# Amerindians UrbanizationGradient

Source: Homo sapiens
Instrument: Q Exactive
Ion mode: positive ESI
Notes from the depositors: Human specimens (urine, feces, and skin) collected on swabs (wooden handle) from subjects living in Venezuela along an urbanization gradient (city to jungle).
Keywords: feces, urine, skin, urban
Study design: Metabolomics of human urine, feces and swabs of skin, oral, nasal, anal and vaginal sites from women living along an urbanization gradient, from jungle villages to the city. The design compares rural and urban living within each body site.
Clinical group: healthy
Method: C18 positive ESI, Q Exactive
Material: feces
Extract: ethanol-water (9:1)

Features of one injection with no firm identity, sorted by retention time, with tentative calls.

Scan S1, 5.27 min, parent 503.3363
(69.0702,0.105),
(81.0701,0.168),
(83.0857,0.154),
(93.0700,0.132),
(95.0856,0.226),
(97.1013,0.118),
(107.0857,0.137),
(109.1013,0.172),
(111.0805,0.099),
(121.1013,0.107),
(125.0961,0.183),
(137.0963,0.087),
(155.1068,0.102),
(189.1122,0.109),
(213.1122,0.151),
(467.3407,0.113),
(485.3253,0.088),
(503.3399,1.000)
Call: Composition C30H47O6+; not identified further. This scan alone may not settle the call.
Fragment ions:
  503.3399 = C30H47O6+ (precursor)
  485.3253 = C30H45O5+ loss of H2O
  213.1122 = C11H17O4+
  189.1122 = C9H17O4+
  155.1068 = C9H15O2+
  137.0963 = C9H13O+
  111.0805 = C7H11O+
  109.1013 = C8H13+
  107.0857 = C8H11+
  97.1013 = C7H13+
  95.0856 = C7H11+
  93.0700 = C7H9+
  83.0857 = C6H11+
  81.0701 = C6H9+
  69.0702 = C5H9+

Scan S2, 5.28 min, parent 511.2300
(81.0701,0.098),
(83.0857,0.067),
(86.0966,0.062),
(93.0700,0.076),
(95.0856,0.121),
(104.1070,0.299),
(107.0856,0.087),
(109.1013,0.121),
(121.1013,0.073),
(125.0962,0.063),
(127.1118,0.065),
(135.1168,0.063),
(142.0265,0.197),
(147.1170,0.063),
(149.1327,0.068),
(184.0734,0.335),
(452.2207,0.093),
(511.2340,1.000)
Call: Low-mass fragments fit 149.1327 C11H17+, 109.1013 C8H13+, 107.0856 C8H11+, 104.1070 C5H14NO+, 95.0856 C7H11+, 93.0700 C7H9+, 86.0966 C5H12N+, 83.0857 C6H11+, 81.0701 C6H9+. Possible markers: 104.1070 (choline). Tentative formulas, best first: C24H35N2O10+ 0.09. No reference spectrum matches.

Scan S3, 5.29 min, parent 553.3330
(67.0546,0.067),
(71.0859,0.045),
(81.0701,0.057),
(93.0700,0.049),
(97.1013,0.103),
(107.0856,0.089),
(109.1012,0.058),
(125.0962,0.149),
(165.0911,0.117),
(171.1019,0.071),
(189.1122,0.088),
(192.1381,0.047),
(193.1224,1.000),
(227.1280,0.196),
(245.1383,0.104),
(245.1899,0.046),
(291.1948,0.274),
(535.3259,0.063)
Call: Ion formula probably C28H50NaO9+.
Fragment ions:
  535.3259 = C28H48NaO8+ loss of H2O
  245.1899 = C17H25O+
  245.1383 = C12H21O5+
  227.1280 = C12H19O4+
  193.1224 = C12H17O2+
  189.1122 = C9H17O4+
  171.1019 = C9H15O3+
  165.0911 = C10H13O2+
  109.1012 = C8H13+
  107.0856 = C8H11+
  97.1013 = C7H13+
  93.0700 = C7H9+
  81.0701 = C6H9+
  71.0859 = C5H11+
  67.0546 = C5H7+

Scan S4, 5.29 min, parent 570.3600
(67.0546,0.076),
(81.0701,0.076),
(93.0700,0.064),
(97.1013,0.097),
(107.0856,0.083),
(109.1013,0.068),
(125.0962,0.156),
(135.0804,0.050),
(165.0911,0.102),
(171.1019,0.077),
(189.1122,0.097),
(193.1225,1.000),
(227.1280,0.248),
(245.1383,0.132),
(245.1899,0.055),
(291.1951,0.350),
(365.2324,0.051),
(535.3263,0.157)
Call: Ion formula probably C28H53NNaO9+. This ion alone may not settle the call.
Fragment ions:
  291.1951 = C18H27O3+
  245.1899 = C17H25O+
  245.1383 = C12H21O5+
  227.1280 = C12H19O4+
  193.1225 = C12H17O2+
  189.1122 = C9H17O4+
  171.1019 = C9H15O3+
  165.0911 = C10H13O2+
  135.0804 = C9H11O+
  109.1013 = C8H13+
  107.0856 = C8H11+
  97.1013 = C7H13+
  93.0700 = C7H9+
  81.0701 = C6H9+
  67.0546 = C5H7+

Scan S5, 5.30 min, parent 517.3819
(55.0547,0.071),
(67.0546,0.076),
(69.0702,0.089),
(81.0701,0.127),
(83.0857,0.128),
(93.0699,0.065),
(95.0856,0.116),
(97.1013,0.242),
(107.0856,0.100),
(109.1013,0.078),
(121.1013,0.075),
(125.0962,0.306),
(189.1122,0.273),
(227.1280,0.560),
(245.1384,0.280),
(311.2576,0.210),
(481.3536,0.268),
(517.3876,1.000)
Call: Low-mass fragments fit 109.1013 C8H13+, 107.0856 C8H11+, 97.1013 C7H13+, 95.0856 C7H11+, 93.0699 C7H9+, 83.0857 C6H11+, 81.0701 C6H9+, 69.0702 C5H9+, 67.0546 C5H7+, 55.0547 C4H7+. Tentative formulas, best first: C27H53N2O7+ 0.18. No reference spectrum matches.

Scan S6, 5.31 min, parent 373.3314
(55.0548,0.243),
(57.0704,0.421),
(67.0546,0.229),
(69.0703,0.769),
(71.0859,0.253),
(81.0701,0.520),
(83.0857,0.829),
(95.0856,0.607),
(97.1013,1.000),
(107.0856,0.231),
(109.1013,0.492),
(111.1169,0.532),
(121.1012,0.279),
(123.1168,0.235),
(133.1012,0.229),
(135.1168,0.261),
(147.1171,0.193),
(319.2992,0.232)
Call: [M+H]+ of C22H44O4; a weak lead is 11,14-dihydroxydocosanoic acid, CCCCCCCCC(O)CCC(O)CCCCCCCCCC(=O)O or something close to it. Class: Fatty Acyls.
Fragment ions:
  319.2992 = C22H39O+ loss of 3 H2O
  123.1168 = C9H15+
  111.1169 = C8H15+
  109.1013 = C8H13+
  107.0856 = C8H11+
  97.1013 = C7H13+
  95.0856 = C7H11+
  83.0857 = C6H11+
  81.0701 = C6H9+
  71.0859 = C5H11+
  69.0703 = C5H9+
  67.0546 = C5H7+
  57.0704 = C4H9+
  55.0548 = C4H7+

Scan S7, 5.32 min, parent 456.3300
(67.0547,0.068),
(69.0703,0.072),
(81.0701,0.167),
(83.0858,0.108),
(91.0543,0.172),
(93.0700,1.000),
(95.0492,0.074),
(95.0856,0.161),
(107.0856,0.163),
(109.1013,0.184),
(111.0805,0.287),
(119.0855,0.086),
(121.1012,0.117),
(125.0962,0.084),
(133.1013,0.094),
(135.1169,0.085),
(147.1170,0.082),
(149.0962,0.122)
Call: Low-mass fragments fit 119.0855 C9H11+, 109.1013 C8H13+, 107.0856 C8H11+, 95.0856 C7H11+, 93.0700 C7H9+, 91.0543 C7H7+, 83.0858 C6H11+, 81.0701 C6H9+, 69.0703 C5H9+, 67.0547 C5H7+. Possible markers: 91.0543 (benzyl or tropylium). Tentative formulas, best first: C25H46NO6+ 0.37. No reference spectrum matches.

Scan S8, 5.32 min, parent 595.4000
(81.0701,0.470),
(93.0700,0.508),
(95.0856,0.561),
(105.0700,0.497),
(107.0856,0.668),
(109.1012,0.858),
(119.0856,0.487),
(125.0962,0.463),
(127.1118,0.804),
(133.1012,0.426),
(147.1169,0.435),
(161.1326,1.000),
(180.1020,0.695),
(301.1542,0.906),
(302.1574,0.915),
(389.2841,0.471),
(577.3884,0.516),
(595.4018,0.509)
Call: Ion formula probably C37H55O6+.
Fragment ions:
  595.4018 = C37H55O6+ (precursor)
  577.3884 = C37H53O5+ loss of H2O
  389.2841 = C28H37O+
  161.1326 = C12H17+
  127.1118 = C8H15O+
  119.0856 = C9H11+
  109.1012 = C8H13+
  107.0856 = C8H11+
  105.0700 = C8H9+
  95.0856 = C7H11+
  93.0700 = C7H9+
  81.0701 = C6H9+

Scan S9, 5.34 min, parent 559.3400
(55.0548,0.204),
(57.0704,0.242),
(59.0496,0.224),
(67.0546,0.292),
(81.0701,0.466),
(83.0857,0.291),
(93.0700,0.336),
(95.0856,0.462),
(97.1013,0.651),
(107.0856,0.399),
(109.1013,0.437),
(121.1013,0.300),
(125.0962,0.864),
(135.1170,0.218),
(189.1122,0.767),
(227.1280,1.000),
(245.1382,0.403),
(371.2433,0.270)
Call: Low-mass fragments fit 109.1013 C8H13+, 107.0856 C8H11+, 97.1013 C7H13+, 95.0856 C7H11+, 93.0700 C7H9+, 83.0857 C6H11+, 81.0701 C6H9+, 67.0546 C5H7+, 59.0496 C3H7O+, 57.0704 C4H9+, 55.0548 C4H7+. Tentative formulas, best first: C29H52O8P+ 0.40; C36H47O5+ 0.12. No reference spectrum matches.

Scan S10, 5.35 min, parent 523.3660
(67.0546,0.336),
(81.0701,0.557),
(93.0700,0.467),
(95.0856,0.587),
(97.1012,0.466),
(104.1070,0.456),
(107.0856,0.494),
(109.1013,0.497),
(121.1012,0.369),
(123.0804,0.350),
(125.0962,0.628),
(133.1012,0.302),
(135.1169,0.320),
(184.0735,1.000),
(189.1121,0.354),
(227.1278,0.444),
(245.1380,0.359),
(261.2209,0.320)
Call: Low-mass fragments fit 109.1013 C8H13+, 107.0856 C8H11+, 104.1070 C5H14NO+, 97.1012 C7H13+, 95.0856 C7H11+, 93.0700 C7H9+, 81.0701 C6H9+, 67.0546 C5H7+. Possible markers: 104.1070 (choline). Tentative formulas, best first: C29H52N2O4P+ 0.43. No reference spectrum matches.

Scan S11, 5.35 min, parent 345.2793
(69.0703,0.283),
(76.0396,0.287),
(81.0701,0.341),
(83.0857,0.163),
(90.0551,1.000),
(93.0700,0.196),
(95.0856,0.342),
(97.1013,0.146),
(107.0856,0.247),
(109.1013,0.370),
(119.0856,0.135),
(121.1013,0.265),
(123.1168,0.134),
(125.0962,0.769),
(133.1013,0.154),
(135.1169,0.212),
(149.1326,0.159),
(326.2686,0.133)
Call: Ion formula probably C23H37O2+. This ion alone may not settle the call.
Fragment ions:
  149.1326 = C11H17+ loss of C12H20O2
  123.1168 = C9H15+
  119.0856 = C9H11+
  109.1013 = C8H13+
  107.0856 = C8H11+
  97.1013 = C7H13+
  95.0856 = C7H11+
  93.0700 = C7H9+
  83.0857 = C6H11+
  81.0701 = C6H9+
  69.0703 = C5H9+

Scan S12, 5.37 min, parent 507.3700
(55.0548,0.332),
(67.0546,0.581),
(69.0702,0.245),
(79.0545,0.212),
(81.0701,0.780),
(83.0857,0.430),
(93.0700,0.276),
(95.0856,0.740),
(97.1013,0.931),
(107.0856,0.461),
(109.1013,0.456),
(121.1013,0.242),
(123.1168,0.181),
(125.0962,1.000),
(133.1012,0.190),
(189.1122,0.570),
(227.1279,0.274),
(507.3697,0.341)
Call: Ion formula probably C30H51O6+.
Fragment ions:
  507.3697 = C30H51O6+ (precursor)
  227.1279 = C12H19O4+
  189.1122 = C9H17O4+
  123.1168 = C9H15+
  109.1013 = C8H13+
  107.0856 = C8H11+
  97.1013 = C7H13+
  95.0856 = C7H11+
  93.0700 = C7H9+
  83.0857 = C6H11+
  81.0701 = C6H9+
  79.0545 = C6H7+
  69.0702 = C5H9+
  67.0546 = C5H7+
  55.0548 = C4H7+

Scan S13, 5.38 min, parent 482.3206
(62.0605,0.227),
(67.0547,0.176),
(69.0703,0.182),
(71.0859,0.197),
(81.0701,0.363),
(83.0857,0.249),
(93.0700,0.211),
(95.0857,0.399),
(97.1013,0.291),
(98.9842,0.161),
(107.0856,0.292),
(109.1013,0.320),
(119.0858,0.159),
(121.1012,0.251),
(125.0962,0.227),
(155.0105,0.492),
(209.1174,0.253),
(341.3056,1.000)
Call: Low-mass fragments fit 119.0858 C9H11+, 109.1013 C8H13+, 107.0856 C8H11+, 97.1013 C7H13+, 95.0857 C7H11+, 93.0700 C7H9+, 83.0857 C6H11+, 81.0701 C6H9+, 71.0859 C5H11+, 69.0703 C5H9+, 67.0547 C5H7+, 62.0605 C2H8NO+. No confident formula. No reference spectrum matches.

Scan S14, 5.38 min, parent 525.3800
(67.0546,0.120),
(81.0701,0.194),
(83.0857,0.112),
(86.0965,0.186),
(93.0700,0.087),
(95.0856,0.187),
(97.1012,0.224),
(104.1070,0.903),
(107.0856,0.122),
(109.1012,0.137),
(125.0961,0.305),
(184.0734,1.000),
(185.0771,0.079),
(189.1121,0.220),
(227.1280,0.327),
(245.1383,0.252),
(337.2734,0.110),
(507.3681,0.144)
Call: Precursor loses H2O to 507.3681. Low-mass fragments fit 109.1012 C8H13+, 107.0856 C8H11+, 104.1070 C5H14NO+, 97.1012 C7H13+, 95.0856 C7H11+, 93.0700 C7H9+, 86.0965 C5H12N+, 83.0857 C6H11+, 81.0701 C6H9+, 67.0546 C5H7+. Possible markers: 104.1070 (choline). No confident formula. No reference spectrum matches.

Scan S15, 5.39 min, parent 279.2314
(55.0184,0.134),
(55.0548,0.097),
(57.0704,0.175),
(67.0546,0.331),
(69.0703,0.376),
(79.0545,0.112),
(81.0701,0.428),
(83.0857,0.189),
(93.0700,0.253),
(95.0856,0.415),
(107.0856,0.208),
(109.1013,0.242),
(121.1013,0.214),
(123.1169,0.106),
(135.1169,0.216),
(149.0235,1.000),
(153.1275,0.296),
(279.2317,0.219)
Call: Composition C18H31O2+; not identified further. Class: Fatty Acyls.
Fragment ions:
  279.2317 = C18H31O2+ (precursor)
  153.1275 = C10H17O+ loss of C8H14O
  123.1169 = C9H15+ loss of C9H16O2
  109.1013 = C8H13+ loss of C10H18O2
  107.0856 = C8H11+ loss of C10H20O2
  95.0856 = C7H11+ loss of C11H20O2
  93.0700 = C7H9+ loss of C11H22O2
  83.0857 = C6H11+ loss of C12H20O2
  81.0701 = C6H9+ loss of C12H22O2
  79.0545 = C6H7+
  69.0703 = C5H9+
  67.0546 = C5H7+
  57.0704 = C4H9+
  55.0548 = C4H7+
  55.0184 = C3H3O+

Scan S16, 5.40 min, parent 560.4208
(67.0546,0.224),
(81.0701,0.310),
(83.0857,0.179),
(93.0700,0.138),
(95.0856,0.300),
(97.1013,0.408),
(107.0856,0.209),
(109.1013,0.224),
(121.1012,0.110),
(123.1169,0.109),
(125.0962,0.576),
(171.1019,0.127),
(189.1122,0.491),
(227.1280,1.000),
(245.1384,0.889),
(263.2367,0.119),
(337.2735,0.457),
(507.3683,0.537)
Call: Low-mass fragments fit 171.1019 C9H15O3+, 123.1169 C9H15+, 109.1013 C8H13+, 107.0856 C8H11+, 97.1013 C7H13+, 95.0856 C7H11+, 93.0700 C7H9+, 83.0857 C6H11+, 81.0701 C6H9+, 67.0546 C5H7+. No confident formula. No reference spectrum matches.

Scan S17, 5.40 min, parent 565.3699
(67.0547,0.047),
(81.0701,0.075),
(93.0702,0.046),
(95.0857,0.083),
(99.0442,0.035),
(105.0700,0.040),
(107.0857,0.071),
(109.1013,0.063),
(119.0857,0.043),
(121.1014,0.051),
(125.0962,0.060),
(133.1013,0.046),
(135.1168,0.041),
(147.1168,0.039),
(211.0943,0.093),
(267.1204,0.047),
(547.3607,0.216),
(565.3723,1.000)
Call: Ion formula probably C30H54NaO8+.
Fragment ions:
  565.3723 = C30H54NaO8+ (precursor)
  547.3607 = C30H52NaO7+ loss of H2O
  267.1204 = C12H20NaO5+
  211.0943 = C9H16NaO4+
  119.0857 = C9H11+
  109.1013 = C8H13+
  107.0857 = C8H11+
  105.0700 = C8H9+
  99.0442 = C5H7O2+
  95.0857 = C7H11+
  93.0702 = C7H9+
  81.0701 = C6H9+
  67.0547 = C5H7+

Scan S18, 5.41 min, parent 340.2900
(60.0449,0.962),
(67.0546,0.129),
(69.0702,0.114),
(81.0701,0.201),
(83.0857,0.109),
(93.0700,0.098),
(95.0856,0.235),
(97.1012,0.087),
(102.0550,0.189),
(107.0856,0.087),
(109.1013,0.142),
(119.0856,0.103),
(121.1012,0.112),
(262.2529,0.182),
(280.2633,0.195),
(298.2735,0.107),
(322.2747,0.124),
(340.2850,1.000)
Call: Low-mass fragments fit 119.0856 C9H11+, 109.1013 C8H13+, 107.0856 C8H11+, 102.0550 C4H8NO2+, 97.1012 C7H13+, 95.0856 C7H11+, 93.0700 C7H9+, 83.0857 C6H11+, 81.0701 C6H9+, 69.0702 C5H9+, 67.0546 C5H7+, 60.0449 C2H6NO+. No confident formula. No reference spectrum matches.

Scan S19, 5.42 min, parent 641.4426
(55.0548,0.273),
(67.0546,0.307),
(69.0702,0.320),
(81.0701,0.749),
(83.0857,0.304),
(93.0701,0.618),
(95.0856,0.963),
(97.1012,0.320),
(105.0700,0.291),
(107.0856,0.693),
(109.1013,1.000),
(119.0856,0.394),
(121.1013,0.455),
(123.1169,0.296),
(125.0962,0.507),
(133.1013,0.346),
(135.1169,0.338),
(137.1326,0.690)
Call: Ion formula probably C39H61O7+. This ion alone may not settle the call.
Fragment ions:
  137.1326 = C10H17+
  123.1169 = C9H15+
  119.0856 = C9H11+
  109.1013 = C8H13+
  107.0856 = C8H11+
  105.0700 = C8H9+
  97.1012 = C7H13+
  95.0856 = C7H11+
  93.0701 = C7H9+
  83.0857 = C6H11+
  81.0701 = C6H9+
  69.0702 = C5H9+
  67.0546 = C5H7+
  55.0548 = C4H7+

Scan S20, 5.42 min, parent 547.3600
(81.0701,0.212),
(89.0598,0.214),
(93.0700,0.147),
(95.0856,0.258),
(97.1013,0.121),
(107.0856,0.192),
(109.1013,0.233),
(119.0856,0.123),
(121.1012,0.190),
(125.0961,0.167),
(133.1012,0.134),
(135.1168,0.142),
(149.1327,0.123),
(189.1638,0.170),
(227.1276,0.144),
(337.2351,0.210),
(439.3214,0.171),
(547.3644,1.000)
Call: Ion formula probably C30H52NaO7+.
Fragment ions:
  547.3644 = C30H52NaO7+ (precursor)
  439.3214 = C29H43O3+ loss of CH9NaO4
  337.2351 = C18H34NaO4+
  227.1276 = C12H19O4+
  189.1638 = C14H21+
  149.1327 = C11H17+
  119.0856 = C9H11+
  109.1013 = C8H13+
  107.0856 = C8H11+
  97.1013 = C7H13+
  95.0856 = C7H11+
  93.0700 = C7H9+
  81.0701 = C6H9+

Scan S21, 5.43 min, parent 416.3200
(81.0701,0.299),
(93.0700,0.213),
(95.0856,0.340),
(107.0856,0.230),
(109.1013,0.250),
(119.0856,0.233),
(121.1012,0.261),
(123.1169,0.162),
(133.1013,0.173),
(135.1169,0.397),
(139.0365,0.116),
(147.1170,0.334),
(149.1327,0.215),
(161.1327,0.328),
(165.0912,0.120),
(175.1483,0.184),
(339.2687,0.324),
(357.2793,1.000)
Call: Low-mass fragments fit 161.1327 C12H17+, 149.1327 C11H17+, 123.1169 C9H15+, 119.0856 C9H11+, 109.1013 C8H13+, 107.0856 C8H11+, 95.0856 C7H11+, 93.0700 C7H9+, 81.0701 C6H9+. No confident formula. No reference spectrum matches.

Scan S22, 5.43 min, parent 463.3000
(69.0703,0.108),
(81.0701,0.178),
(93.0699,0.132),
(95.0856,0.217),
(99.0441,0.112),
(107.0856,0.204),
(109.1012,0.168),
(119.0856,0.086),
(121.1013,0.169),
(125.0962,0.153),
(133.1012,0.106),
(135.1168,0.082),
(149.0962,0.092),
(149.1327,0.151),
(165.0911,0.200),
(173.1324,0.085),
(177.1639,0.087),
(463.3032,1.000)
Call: Likely formula C25H44O6 ([M+Na]+, ion C25H44NaO6+). This ion alone may not settle the call.
Fragment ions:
  463.3032 = C25H44NaO6+ (precursor)
  177.1639 = C13H21+
  173.1324 = C13H17+
  165.0911 = C10H13O2+
  149.1327 = C11H17+
  149.0962 = C10H13O+
  119.0856 = C9H11+
  109.1012 = C8H13+
  107.0856 = C8H11+
  99.0441 = C5H7O2+
  95.0856 = C7H11+
  93.0699 = C7H9+
  81.0701 = C6H9+
  69.0703 = C5H9+

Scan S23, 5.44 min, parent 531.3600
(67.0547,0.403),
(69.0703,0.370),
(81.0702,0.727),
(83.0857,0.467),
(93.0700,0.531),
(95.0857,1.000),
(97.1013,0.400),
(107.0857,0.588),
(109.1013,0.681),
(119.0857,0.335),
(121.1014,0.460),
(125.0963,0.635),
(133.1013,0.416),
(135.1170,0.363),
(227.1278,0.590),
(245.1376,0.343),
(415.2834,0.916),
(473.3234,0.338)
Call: Low-mass fragments fit 119.0857 C9H11+, 109.1013 C8H13+, 107.0857 C8H11+, 97.1013 C7H13+, 95.0857 C7H11+, 93.0700 C7H9+, 83.0857 C6H11+, 81.0702 C6H9+, 69.0703 C5H9+, 67.0547 C5H7+. No confident formula. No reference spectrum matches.

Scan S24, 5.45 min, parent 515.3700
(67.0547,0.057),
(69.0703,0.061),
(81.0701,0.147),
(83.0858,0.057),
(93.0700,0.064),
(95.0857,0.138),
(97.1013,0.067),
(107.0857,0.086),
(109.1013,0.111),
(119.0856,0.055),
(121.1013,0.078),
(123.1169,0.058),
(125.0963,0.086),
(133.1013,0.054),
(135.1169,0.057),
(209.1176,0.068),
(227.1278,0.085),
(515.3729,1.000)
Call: Ion formula probably C32H51O5+. This scan alone may not settle the call.
Fragment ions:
  515.3729 = C32H51O5+ (precursor)
  227.1278 = C12H19O4+
  209.1176 = C12H17O3+
  123.1169 = C9H15+
  119.0856 = C9H11+
  109.1013 = C8H13+
  107.0857 = C8H11+
  97.1013 = C7H13+
  95.0857 = C7H11+
  93.0700 = C7H9+
  83.0858 = C6H11+
  81.0701 = C6H9+
  69.0703 = C5H9+
  67.0547 = C5H7+

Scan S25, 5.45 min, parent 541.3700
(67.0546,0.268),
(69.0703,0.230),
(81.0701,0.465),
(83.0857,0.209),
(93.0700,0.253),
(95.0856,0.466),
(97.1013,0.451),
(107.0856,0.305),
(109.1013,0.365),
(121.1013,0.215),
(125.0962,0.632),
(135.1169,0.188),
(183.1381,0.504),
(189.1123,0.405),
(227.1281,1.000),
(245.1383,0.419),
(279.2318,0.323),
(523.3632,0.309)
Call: Ion formula probably C30H53O8+.
Fragment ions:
  523.3632 = C30H51O7+ loss of H2O
  279.2318 = C18H31O2+
  245.1383 = C12H21O5+
  227.1281 = C12H19O4+
  189.1123 = C9H17O4+
  183.1381 = C11H19O2+
  109.1013 = C8H13+
  107.0856 = C8H11+
  97.1013 = C7H13+
  95.0856 = C7H11+
  93.0700 = C7H9+
  83.0857 = C6H11+
  81.0701 = C6H9+
  69.0703 = C5H9+
  67.0546 = C5H7+
